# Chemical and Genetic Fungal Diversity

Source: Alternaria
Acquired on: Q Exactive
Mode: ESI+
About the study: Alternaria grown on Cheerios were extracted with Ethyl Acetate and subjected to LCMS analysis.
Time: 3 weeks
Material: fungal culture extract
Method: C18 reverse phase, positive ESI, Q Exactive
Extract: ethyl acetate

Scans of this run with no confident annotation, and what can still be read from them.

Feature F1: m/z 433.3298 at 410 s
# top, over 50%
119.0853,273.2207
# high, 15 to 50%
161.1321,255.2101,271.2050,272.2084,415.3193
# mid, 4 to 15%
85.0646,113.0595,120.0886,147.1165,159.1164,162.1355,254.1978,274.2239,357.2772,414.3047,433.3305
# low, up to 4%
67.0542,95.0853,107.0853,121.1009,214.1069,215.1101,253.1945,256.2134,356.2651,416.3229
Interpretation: [M+H]+ of C27H44O4; a weak lead is Barbourgenin, CC1C2C(CC3C4CCC5CC(O)CCC5(C)C4CCC32C)OC12CCC(CO)CO2 or something close to it.
Fragment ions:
85.0646 = C5H9O+
113.0595 = C6H9O2+
119.0853 = C9H11+
147.1165 = C11H15+
159.1164 = C12H15+
161.1321 = C12H17+
255.2101 = C19H27+ (C8H18O4 lost)
271.2050 = C19H27O+ (C8H18O3 lost)
273.2207 = C19H29O+ (C8H16O3 lost)
357.2772 = C24H37O2+ (C3H8O2 lost)
415.3193 = C27H43O3+ (H2O lost)
433.3305 = precursor

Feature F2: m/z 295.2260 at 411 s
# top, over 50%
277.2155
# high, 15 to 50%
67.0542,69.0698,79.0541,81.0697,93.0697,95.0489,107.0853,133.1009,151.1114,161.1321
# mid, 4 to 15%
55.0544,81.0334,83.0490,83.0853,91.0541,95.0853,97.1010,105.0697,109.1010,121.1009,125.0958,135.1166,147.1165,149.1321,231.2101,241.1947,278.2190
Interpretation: A weak lead: FA 18:3;O, C18H30O3, [M+H]+.
Fragment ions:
55.0544 = C4H7+
67.0542 = C5H7+
69.0698 = C5H9+
79.0541 = C6H7+
81.0334 = C5H5O+
81.0697 = C6H9+
83.0490 = C5H7O+
83.0853 = C6H11+
91.0541 = C7H7+
93.0697 = C7H9+
95.0489 = C6H7O+
95.0853 = C7H11+
97.1010 = C7H13+ (C11H18O3 lost)
105.0697 = C8H9+ (C10H22O3 lost)
107.0853 = C8H11+ (C10H20O3 lost)
109.1010 = C8H13+ (C10H18O3 lost)
121.1009 = C9H13+ (C9H18O3 lost)
125.0958 = C8H13O+ (C10H18O2 lost)
133.1009 = C10H13+ (C8H18O3 lost)
135.1166 = C10H15+ (C8H16O3 lost)
147.1165 = C11H15+ (C7H16O3 lost)
149.1321 = C11H17+ (C7H14O3 lost)
151.1114 = C10H15O+ (C8H16O2 lost)
161.1321 = C12H17+ (C6H14O3 lost)
231.2101 = C17H27+ (CH2O2 + H2O lost)
241.1947 = C18H25+ (3 H2O lost)
277.2155 = C18H29O2+ (H2O lost)

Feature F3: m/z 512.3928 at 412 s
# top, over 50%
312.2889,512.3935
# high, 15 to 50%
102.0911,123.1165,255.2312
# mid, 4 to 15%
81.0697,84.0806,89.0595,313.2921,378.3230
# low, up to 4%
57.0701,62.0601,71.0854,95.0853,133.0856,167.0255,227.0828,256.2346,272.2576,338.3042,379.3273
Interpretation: Likely formula C29H53NO6 ([M+H]+, ion C29H54NO6+).
Fragment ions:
81.0697 = C6H9+
84.0806 = C5H10N+
102.0911 = C5H12NO+
123.1165 = C9H15+
255.2312 = C16H31O2+
312.2889 = C19H38NO2+
512.3935 = precursor
Ranked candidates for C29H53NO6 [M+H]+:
CCCCCCCCCCCCCC(=O)OCCN1C(C)(C)CC(OC(=O)CCC(=O)O)CC1(C)C (in silico): 17%
something else: 83%

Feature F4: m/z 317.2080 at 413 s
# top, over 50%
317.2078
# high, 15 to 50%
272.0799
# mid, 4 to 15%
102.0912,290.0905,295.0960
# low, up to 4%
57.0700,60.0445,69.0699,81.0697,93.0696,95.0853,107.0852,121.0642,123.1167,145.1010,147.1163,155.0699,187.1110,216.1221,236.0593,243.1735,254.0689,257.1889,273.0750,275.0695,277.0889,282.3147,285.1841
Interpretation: Tentative composition C18H30NaO3+. A better scan would help confirm this.

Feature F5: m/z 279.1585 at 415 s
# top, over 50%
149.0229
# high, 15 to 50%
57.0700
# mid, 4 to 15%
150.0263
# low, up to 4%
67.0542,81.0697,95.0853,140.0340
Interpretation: [M+H]+ of C16H22O4; a weak lead is Dibutyl phthalate, CCCCOC(=O)c1ccccc1C(=O)OCCCC or something close to it.
Fragment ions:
57.0700 = C4H9+
149.0229 = C8H5O3+ (C8H18O lost)
Ranked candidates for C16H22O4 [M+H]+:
Dibutyl phthalate, CCCCOC(=O)c1ccccc1C(=O)OCCCC: 67%
Diisobutyl phthalate, CC(C)COC(=O)c1ccccc1C(=O)OCC(C)C: 8%
something else: 25%

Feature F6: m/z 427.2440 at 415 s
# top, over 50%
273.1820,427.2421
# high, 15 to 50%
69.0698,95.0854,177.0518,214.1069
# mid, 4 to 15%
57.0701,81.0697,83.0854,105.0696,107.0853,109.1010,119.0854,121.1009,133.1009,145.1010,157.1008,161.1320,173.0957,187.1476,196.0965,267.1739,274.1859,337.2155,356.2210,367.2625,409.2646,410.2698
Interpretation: Likely formula C24H36O5 ([M+Na]+, ion C24H36NaO5+). A better scan would help confirm this.
Fragment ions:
57.0701 = C4H9+
69.0698 = C5H9+
81.0697 = C6H9+
83.0854 = C6H11+
95.0854 = C7H11+
105.0696 = C8H9+
107.0853 = C8H11+
109.1010 = C8H13+
119.0854 = C9H11+
121.1009 = C9H13+
133.1009 = C10H13+
145.1010 = C11H13+
157.1008 = C12H13+
161.1320 = C12H17+
173.0957 = C12H13O+
177.0518 = C8H10NaO3+
187.1476 = C14H19+
267.1739 = C19H23O+ (C5H13NaO4 lost)
273.1820 = C16H26NaO2+ (C8H10O3 lost)
337.2155 = C23H29O2+ (CH7NaO3 lost)
427.2421 = precursor

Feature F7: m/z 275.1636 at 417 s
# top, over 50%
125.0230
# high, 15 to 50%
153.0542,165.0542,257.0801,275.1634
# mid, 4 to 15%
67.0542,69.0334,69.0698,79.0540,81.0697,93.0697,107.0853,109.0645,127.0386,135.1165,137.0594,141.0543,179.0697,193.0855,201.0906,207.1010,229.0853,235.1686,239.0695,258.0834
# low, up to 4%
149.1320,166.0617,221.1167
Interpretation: Likely formula C17H22O3 ([M+H]+, ion C17H23O3+).
Fragment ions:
67.0542 = C5H7+
69.0334 = C4H5O+
69.0698 = C5H9+
79.0540 = C6H7+ (C11H16O3 lost)
81.0697 = C6H9+ (C11H14O3 lost)
93.0697 = C7H9+ (C10H14O3 lost)
107.0853 = C8H11+ (C9H12O3 lost)
109.0645 = C7H9O+ (C10H14O2 lost)
125.0230 = C6H5O3+ (C11H18 lost)
127.0386 = C6H7O3+ (C11H16 lost)
135.1165 = C10H15+ (C7H8O3 lost)
137.0594 = C8H9O2+ (C9H14O lost)
141.0543 = C7H9O3+ (C10H14 lost)
153.0542 = C8H9O3+ (C9H14 lost)
165.0542 = C9H9O3+ (C8H14 lost)
179.0697 = C10H11O3+ (C7H12 lost)
193.0855 = C11H13O3+ (C6H10 lost)
201.0906 = C13H13O2+ (C4H10O lost)
207.1010 = C12H15O3+ (C5H8 lost)
275.1634 = precursor
Ranked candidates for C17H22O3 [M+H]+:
Cc1c(O)cc(C2C(C)C=CC3CCCCC32)oc1=O: 24%
CC=CC=CCCCCC=Cc1cc(O)c(C)c(=O)o1: 19%
something else: 57%

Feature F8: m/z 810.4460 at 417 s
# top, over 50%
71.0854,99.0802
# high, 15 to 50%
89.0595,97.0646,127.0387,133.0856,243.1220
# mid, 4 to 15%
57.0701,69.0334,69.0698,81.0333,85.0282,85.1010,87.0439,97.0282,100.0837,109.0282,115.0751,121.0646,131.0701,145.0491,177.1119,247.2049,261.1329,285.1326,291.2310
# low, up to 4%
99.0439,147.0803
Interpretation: Likely formula C38H64O17 ([M+NH4]+, ion C38H68NO17+).
Fragment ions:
57.0701 = C4H9+
69.0334 = C4H5O+
69.0698 = C5H9+
71.0854 = C5H11+
81.0333 = C5H5O+
85.0282 = C4H5O2+
85.1010 = C6H13+
87.0439 = C4H7O2+
89.0595 = C4H9O2+
97.0282 = C5H5O2+
97.0646 = C6H9O+
99.0802 = C6H11O+
109.0282 = C6H5O2+
115.0751 = C6H11O2+
121.0646 = C8H9O+
127.0387 = C6H7O3+
131.0701 = C6H11O3+
133.0856 = C6H13O3+
145.0491 = C6H9O4+
177.1119 = C8H17O4+
243.1220 = C12H19O5+
247.2049 = C17H27O+
261.1329 = C12H21O6+
285.1326 = C14H21O6+
291.2310 = C19H31O2+

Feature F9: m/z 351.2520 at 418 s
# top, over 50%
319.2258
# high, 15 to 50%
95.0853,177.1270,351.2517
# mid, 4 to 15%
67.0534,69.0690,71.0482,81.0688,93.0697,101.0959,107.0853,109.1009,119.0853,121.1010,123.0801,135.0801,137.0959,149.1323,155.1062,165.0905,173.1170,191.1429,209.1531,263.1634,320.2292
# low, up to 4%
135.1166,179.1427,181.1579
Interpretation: Likely formula C21H34O4 ([M+H]+, ion C21H35O4+).
Fragment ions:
67.0534 = C5H7+
69.0690 = C5H9+
71.0482 = C4H7O+
81.0688 = C6H9+
93.0697 = C7H9+
95.0853 = C7H11+
101.0959 = C6H13O+
107.0853 = C8H11+
109.1009 = C8H13+
119.0853 = C9H11+
121.1010 = C9H13+
123.0801 = C8H11O+
135.0801 = C9H11O+
137.0959 = C9H13O+
149.1323 = C11H17+
155.1062 = C9H15O2+ (C12H20O2 lost)
165.0905 = C10H13O2+ (C11H22O2 lost)
173.1170 = C9H17O3+ (C12H18O lost)
177.1270 = C12H17O+ (C9H18O3 lost)
191.1429 = C13H19O+ (C8H16O3 lost)
209.1531 = C13H21O2+ (C8H14O2 lost)
263.1634 = C16H23O3+ (C5H12O lost)
319.2258 = C20H31O3+ (CH4O lost)
351.2517 = precursor

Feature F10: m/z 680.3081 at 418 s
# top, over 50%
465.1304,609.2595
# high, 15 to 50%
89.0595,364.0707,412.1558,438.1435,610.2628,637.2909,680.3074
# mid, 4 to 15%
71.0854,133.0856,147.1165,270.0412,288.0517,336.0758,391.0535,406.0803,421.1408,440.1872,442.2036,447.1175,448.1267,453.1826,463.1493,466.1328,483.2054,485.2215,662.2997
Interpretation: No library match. No confident formula. Low-mass fragments fit 147.1165 C11H15+, 133.0856 C6H13O3+, 89.0595 C4H9O2+, 71.0854 C5H11+.

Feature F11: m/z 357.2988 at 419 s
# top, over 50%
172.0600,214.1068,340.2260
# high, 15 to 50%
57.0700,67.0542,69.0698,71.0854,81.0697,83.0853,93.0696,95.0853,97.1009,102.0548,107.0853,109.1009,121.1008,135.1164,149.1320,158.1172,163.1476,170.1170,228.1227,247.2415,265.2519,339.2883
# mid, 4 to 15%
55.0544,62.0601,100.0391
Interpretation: Ion formula C21H41O4+; adduct and structure open.
Fragment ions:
55.0544 = C4H7+
57.0700 = C4H9+
67.0542 = C5H7+
69.0698 = C5H9+
71.0854 = C5H11+
81.0697 = C6H9+
83.0853 = C6H11+
93.0696 = C7H9+
95.0853 = C7H11+
97.1009 = C7H13+
107.0853 = C8H11+
109.1009 = C8H13+
121.1008 = C9H13+
135.1164 = C10H15+
149.1320 = C11H17+
163.1476 = C12H19+ (C9H22O4 lost)
247.2415 = C18H31+ (C3H10O4 lost)
265.2519 = C18H33O+ (C3H8O3 lost)
339.2883 = C21H39O3+ (H2O lost)

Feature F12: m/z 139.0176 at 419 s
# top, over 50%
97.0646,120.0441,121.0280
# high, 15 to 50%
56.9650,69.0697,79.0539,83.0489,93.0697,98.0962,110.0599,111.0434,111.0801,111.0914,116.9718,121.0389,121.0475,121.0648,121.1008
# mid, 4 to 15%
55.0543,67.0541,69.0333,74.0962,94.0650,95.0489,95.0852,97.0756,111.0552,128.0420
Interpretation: Probably not a sample metabolite as such: calcium adduct ion, CaC4H7N2O+. A better scan would help confirm this.

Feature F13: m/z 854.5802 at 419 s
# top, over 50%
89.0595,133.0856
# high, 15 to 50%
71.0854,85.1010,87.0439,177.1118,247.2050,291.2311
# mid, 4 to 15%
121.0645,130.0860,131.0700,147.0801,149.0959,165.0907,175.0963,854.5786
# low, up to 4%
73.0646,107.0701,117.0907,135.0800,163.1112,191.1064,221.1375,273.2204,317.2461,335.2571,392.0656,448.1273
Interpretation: [M+NH4]+ of C43H80O15; a weak lead is CCCCCCCCCc1ccc(OCCOCCOCCOCCOCCOCCOCCOCCOCCOCCOCCOCCOCCOCCO)cc1 or something close to it.
Fragment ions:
71.0854 = C5H11+
85.1010 = C6H13+
87.0439 = C4H7O2+
89.0595 = C4H9O2+
121.0645 = C8H9O+
131.0700 = C6H11O3+
133.0856 = C6H13O3+
147.0801 = C10H11O+
149.0959 = C10H13O+
165.0907 = C10H13O2+
175.0963 = C8H15O4+
177.1118 = C8H17O4+
247.2050 = C17H27O+
291.2311 = C19H31O2+
854.5786 = precursor
Ranked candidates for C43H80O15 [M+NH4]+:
CCCCCCCCCc1ccc(OCCOCCOCCOCCOCCOCCOCCOCCOCCOCCOCCOCCOCCOCCO)cc1: 33%
CCC(C)CCC(CC)c1ccc(OCCOCCOCCOCCOCCOCCOCCOCCOCCOCCOCCOCCOCCOCCO)cc1: 6%
CCCCCCC(C)(C)c1ccc(OCCOCCOCCOCCOCCOCCOCCOCCOCCOCCOCCOCCOCCOCCO)cc1: 4%
something else: 57%

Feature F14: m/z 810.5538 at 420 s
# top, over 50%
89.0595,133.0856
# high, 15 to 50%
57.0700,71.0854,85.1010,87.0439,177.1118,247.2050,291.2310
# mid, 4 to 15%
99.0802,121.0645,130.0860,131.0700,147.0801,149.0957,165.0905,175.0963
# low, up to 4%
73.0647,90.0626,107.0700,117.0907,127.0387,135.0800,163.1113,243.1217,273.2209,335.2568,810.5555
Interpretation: [M+NH4]+ of C41H76O14; a weak lead is CCCCCCCCCc1ccc(OCCOCCOCCOCCOCCOCCOCCOCCOCCOCCOCCOCCOCCO)cc1 or something close to it.
Fragment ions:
57.0700 = C4H9+
71.0854 = C5H11+
85.1010 = C6H13+
87.0439 = C4H7O2+
89.0595 = C4H9O2+
99.0802 = C6H11O+
121.0645 = C8H9O+
131.0700 = C6H11O3+
133.0856 = C6H13O3+
147.0801 = C10H11O+
149.0957 = C10H13O+
165.0905 = C10H13O2+
175.0963 = C8H15O4+
177.1118 = C8H17O4+
247.2050 = C17H27O+
291.2310 = C19H31O2+
810.5555 = precursor
Ranked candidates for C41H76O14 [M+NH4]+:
CCCCCCCCCc1ccc(OCCOCCOCCOCCOCCOCCOCCOCCOCCOCCOCCOCCOCCO)cc1: 23%
CCCCCCC(C)(C)c1ccc(OCCOCCOCCOCCOCCOCCOCCOCCOCCOCCOCCOCCOCCO)cc1: 5%
CCC(C)CCC(CC)c1ccc(OCCOCCOCCOCCOCCOCCOCCOCCOCCOCCOCCOCCOCCO)cc1: 5%
CCCCCC(C)(CC)c1ccc(OCCOCCOCCOCCOCCOCCOCCOCCOCCOCCOCCOCCOCCO)cc1: 3%
something else: 64%

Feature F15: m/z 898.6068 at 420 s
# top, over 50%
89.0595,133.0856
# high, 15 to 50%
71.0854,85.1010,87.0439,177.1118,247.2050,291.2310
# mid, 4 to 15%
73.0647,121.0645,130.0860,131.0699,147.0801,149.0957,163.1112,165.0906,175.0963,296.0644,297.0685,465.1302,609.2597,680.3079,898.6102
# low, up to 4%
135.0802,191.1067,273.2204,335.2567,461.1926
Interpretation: [M+NH4]+ of C45H84O16; a weak lead is CCCCCCCCCc1ccc(OCCOCCOCCOCCOCCOCCOCCOCCOCCOCCOCCOCCOCCOCCOCCO)cc1 or something close to it.
Fragment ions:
71.0854 = C5H11+
73.0647 = C4H9O+
85.1010 = C6H13+
87.0439 = C4H7O2+
89.0595 = C4H9O2+
121.0645 = C8H9O+
131.0699 = C6H11O3+
133.0856 = C6H13O3+
147.0801 = C10H11O+
149.0957 = C10H13O+
163.1112 = C11H15O+
165.0906 = C10H13O2+
175.0963 = C8H15O4+
177.1118 = C8H17O4+
247.2050 = C17H27O+
291.2310 = C19H31O2+
898.6102 = precursor
Ranked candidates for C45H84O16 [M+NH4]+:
CCCCCCCCCc1ccc(OCCOCCOCCOCCOCCOCCOCCOCCOCCOCCOCCOCCOCCOCCOCCO)cc1: 39%
CCC(C)CCC(CC)c1ccc(OCCOCCOCCOCCOCCOCCOCCOCCOCCOCCOCCOCCOCCOCCOCCO)cc1: 4%
something else: 57%

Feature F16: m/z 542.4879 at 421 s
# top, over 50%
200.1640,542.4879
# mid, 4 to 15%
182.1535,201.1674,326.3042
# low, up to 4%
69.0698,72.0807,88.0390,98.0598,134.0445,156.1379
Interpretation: Tentative composition C31H64N3O4+.
Fragment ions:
182.1535 = C11H20NO+
200.1640 = C11H22NO2+
326.3042 = C20H40NO2+
542.4879 = precursor

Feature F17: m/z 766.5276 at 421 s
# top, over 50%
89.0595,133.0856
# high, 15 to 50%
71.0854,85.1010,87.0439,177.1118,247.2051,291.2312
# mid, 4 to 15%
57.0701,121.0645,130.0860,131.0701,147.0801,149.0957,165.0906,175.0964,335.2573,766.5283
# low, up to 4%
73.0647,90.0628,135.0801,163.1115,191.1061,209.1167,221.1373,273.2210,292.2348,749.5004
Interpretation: [M+NH4]+ of C39H72O13; a weak lead is CCCCCCCCCc1ccc(OCCOCCOCCOCCOCCOCCOCCOCCOCCOCCOCCOCCO)cc1 or something close to it.
Fragment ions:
57.0701 = C4H9+
71.0854 = C5H11+
85.1010 = C6H13+
87.0439 = C4H7O2+
89.0595 = C4H9O2+
121.0645 = C8H9O+
131.0701 = C6H11O3+
133.0856 = C6H13O3+
147.0801 = C10H11O+
149.0957 = C10H13O+
165.0906 = C10H13O2+
175.0964 = C8H15O4+
177.1118 = C8H17O4+
247.2051 = C17H27O+
291.2312 = C19H31O2+
335.2573 = C21H35O3+
766.5283 = precursor
Ranked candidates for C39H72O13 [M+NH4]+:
CCCCCCCCCc1ccc(OCCOCCOCCOCCOCCOCCOCCOCCOCCOCCOCCOCCO)cc1: 33%
CCCCCCC(C)(C)c1ccc(OCCOCCOCCOCCOCCOCCOCCOCCOCCOCCOCCOCCO)cc1: 4%
something else: 63%

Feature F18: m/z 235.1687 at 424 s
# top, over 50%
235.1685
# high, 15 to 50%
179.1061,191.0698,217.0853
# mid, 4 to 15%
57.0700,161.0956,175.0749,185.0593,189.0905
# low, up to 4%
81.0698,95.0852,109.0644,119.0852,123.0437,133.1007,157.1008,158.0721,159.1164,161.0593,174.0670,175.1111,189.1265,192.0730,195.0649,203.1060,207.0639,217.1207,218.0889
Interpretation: Likely formula C15H22O2 ([M+H]+, ion C15H23O2+).

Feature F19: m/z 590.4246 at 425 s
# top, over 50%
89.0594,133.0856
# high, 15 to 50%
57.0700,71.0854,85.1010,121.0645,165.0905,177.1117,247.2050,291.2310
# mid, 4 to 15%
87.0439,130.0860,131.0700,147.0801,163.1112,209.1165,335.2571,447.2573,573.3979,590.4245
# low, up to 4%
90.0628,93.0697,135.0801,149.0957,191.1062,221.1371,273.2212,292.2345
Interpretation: [M+NH4]+ of C31H56O9; a weak lead is CCCCCCCCCc1ccc(OCCOCCOCCOCCOCCOCCOCCOCCO)cc1 or something close to it. Class: Phenol ethers.
Fragment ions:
57.0700 = C4H9+
71.0854 = C5H11+
85.1010 = C6H13+
87.0439 = C4H7O2+
121.0645 = C8H9O+
131.0700 = C6H11O3+
147.0801 = C10H11O+
163.1112 = C11H15O+
165.0905 = C10H13O2+
209.1165 = C12H17O3+
247.2050 = C17H27O+
291.2310 = C19H31O2+
447.2573 = C22H39O9+ (C9H21N lost)
573.3979 = C31H57O9+ (NH3 lost)
590.4245 = precursor
Ranked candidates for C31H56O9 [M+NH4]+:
CCCCCCCCCc1ccc(OCCOCCOCCOCCOCCOCCOCCOCCO)cc1: 30%
CCCCCCC(C)(C)c1ccc(OCCOCCOCCOCCOCCOCCOCCOCCO)cc1: 20%
something else: 50%
